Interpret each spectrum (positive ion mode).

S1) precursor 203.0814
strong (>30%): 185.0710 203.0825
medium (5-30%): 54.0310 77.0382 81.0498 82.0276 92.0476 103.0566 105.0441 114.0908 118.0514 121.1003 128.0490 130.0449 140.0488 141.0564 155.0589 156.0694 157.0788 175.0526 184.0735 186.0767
[M+H]+ of C11H10N2O2, probably Vasicinone, O=c1c2ccccc2nc2n1CCC2O. Class: Diazanaphthalenes. (p = 0.86). It comes off at 10.6 min.
Candidates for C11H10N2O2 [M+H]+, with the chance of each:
- 0.86 Vasicinone, O=c1c2ccccc2nc2n1CCC2O
- 0.14 something else
Assigned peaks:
- 77.0382 = C6H5+ phenyl
- 105.0441 = C6H5N2+ loss of C5H6O2
- 128.0490 = C9H6N+ loss of C2H5NO2
- 140.0488 = C10H6N+ loss of CH5NO2
- 185.0710 = C11H9N2O+ loss of H2O
- 203.0825 = C11H11N2O2+ precursor

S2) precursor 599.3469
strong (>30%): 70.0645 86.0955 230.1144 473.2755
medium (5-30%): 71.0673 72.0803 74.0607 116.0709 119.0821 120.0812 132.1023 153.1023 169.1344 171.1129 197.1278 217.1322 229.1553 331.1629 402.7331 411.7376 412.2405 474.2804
By mass alone: 169.1344 C9H17N2O+, 132.1023 C6H14NO2+, 120.0812 C8H10N+, 116.0709 C5H10NO2+, 74.0607 C3H8NO+, 72.0803 C4H10N+, 70.0645 C4H8N+. No formula scored well. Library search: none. It comes off at 10.6 min.

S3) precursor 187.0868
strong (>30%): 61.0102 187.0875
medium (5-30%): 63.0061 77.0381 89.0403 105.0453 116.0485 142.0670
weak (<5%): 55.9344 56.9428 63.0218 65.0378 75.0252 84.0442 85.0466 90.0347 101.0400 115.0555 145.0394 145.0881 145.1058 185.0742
Ion formula probably C11H11N2O+. This scan alone may not settle the call. It comes off at 10.6 min.

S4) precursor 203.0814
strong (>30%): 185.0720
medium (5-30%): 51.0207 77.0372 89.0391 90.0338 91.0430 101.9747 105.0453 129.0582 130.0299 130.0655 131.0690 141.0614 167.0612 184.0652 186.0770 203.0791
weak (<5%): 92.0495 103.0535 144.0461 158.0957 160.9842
[M+H]+ of C11H10N2O2; best candidate, uncertain: Vasicinone, O=c1c2ccccc2nc2n1CCC2O. Class: Diazanaphthalenes. (p = 0.61). It comes off at 10.6 min.
Candidates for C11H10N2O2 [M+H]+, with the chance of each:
- 0.61 Vasicinone, O=c1c2ccccc2nc2n1CCC2O
- 0.39 something else
Assigned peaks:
- 89.0391 = C7H5+
- 90.0338 = C6H4N+
- 92.0495 = C6H6N+
- 103.0535 = C8H7+
- 105.0453 = C6H5N2+ loss of C5H6O2
- 130.0655 = C9H8N+ loss of C2H3NO2
- 167.0612 = C11H7N2+ loss of 2 H2O
- 185.0720 = C11H9N2O+ loss of H2O

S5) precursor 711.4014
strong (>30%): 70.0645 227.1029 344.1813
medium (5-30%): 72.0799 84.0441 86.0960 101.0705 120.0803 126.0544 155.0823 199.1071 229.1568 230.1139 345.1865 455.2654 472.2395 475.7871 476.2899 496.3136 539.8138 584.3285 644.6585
By mass alone: 120.0803 C8H10N+, 101.0705 C4H9N2O+, 86.0960 C5H12N+, 84.0441 C4H6NO+, 72.0799 C4H10N+, 70.0645 C4H8N+. No formula scored well. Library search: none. It comes off at 10.6 min.

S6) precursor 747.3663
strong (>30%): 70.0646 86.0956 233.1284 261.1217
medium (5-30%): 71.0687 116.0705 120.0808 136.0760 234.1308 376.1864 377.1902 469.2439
C39H51N6O9+; most likely C39H50N6O9 as [M+H]+. No structure assigned. Class: Polypeptides. This scan alone may not settle the call. (p = 0.89). It comes off at 10.6 min.
Assigned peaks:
- 70.0646 = C4H8N+
- 86.0956 = C5H12N+
- 116.0705 = C5H10NO2+
- 120.0808 = C8H10N+
- 136.0760 = C8H10NO+
- 233.1284 = C13H17N2O2+
- 376.1864 = C19H26N3O5+

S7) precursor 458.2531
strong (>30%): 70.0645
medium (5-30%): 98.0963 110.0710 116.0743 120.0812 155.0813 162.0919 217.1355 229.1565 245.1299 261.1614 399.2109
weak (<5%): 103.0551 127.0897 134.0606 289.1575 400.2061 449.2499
Ion formula probably C26H36NO6+. (p = 0.60). It comes off at 10.6 min.
Assigned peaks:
- 70.0645 = C4H8N+
- 98.0963 = C6H12N+
- 103.0551 = C8H7+
- 120.0812 = C8H10N+
- 134.0606 = C8H8NO+
- 162.0919 = C10H12NO+

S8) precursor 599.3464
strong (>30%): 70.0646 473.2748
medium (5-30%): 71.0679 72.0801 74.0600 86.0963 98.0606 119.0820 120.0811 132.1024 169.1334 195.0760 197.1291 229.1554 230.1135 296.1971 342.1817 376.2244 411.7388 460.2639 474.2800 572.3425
By mass alone: 132.1024 C6H14NO2+, 120.0811 C8H10N+, 98.0606 C5H8NO+, 86.0963 C5H12N+, 74.0600 C3H8NO+, 72.0801 C4H10N+, 70.0646 C4H8N+. No formula scored well. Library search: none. It comes off at 10.6 min.

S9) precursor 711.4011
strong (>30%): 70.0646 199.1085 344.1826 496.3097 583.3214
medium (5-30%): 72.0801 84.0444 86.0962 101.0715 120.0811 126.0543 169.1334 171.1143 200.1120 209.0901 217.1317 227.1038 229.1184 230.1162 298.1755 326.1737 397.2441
By mass alone: 120.0811 C8H10N+, 101.0715 C4H9N2O+, 86.0962 C5H12N+, 84.0444 C4H6NO+, 72.0801 C4H10N+, 70.0646 C4H8N+. No formula scored well. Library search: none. It comes off at 10.6 min.

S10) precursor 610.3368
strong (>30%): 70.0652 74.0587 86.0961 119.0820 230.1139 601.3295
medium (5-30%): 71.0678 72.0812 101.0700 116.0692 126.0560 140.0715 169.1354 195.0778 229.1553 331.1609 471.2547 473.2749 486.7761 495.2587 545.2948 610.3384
By mass alone: 140.0715 C7H10NO2+, 126.0560 C6H8NO2+, 86.0961 C5H12N+, 72.0812 C4H10N+, 70.0652 C4H8N+. No formula scored well. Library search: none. It comes off at 10.6 min.

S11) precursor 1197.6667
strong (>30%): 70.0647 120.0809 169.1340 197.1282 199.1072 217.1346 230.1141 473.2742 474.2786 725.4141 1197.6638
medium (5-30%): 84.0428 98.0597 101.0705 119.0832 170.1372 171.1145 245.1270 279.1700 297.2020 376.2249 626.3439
By mass alone: 169.1340 C9H17N2O+, 120.0809 C8H10N+, 101.0705 C4H9N2O+, 70.0647 C4H8N+. No formula scored well. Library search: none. It comes off at 10.6 min.

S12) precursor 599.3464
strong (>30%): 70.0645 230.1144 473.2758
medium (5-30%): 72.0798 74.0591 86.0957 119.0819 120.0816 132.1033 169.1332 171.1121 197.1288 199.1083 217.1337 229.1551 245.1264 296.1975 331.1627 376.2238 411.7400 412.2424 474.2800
By mass alone: 120.0816 C8H10N+, 86.0957 C5H12N+, 74.0591 C3H8NO+, 70.0645 C4H8N+. No formula scored well. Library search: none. It comes off at 10.7 min.

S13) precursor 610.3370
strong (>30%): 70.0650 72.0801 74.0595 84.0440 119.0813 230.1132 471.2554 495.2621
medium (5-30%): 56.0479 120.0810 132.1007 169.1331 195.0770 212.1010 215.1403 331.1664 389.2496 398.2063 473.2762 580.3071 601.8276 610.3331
By mass alone: 120.0810 C8H10N+, 119.0813 C4H11N2O2+, 84.0440 C4H6NO+, 74.0595 C3H8NO+, 72.0801 C4H10N+, 70.0650 C4H8N+. No formula scored well. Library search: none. It comes off at 10.7 min.

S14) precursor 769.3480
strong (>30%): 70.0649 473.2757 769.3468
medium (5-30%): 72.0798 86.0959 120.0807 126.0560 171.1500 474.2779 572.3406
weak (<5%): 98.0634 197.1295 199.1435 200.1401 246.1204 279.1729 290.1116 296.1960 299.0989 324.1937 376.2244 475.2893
By mass alone: 171.1500 C9H19N2O+, 120.0807 C8H10N+, 86.0959 C5H12N+, 70.0649 C4H8N+. No formula scored well. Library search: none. It comes off at 10.7 min.

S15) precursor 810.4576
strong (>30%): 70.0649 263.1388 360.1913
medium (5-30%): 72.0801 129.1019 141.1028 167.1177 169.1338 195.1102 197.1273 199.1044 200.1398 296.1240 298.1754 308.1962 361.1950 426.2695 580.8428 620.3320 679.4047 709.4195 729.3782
By mass alone: 141.1028 C7H13N2O+, 72.0801 C4H10N+, 70.0649 C4H8N+. No formula scored well. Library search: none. It comes off at 10.7 min.

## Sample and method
Source: Pseudomonas aeruginosa
Acquired on: timsTOF Pro
Preparation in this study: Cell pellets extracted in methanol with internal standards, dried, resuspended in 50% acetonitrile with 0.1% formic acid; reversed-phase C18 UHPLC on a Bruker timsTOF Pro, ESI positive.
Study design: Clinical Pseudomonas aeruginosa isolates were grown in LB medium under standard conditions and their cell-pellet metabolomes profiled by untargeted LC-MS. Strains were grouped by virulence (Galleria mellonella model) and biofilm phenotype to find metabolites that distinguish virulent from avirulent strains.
Sample metadata: medium: LB medium; time: grown to OD600 about 2; material: bacterial cell pellet; method: reversed-phase C18 LC-MS, ESI positive, timsTOF Pro; extract: methanol; strain: isolate F1764
Study: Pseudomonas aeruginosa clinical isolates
Tags: Pseudomonas aeruginosa
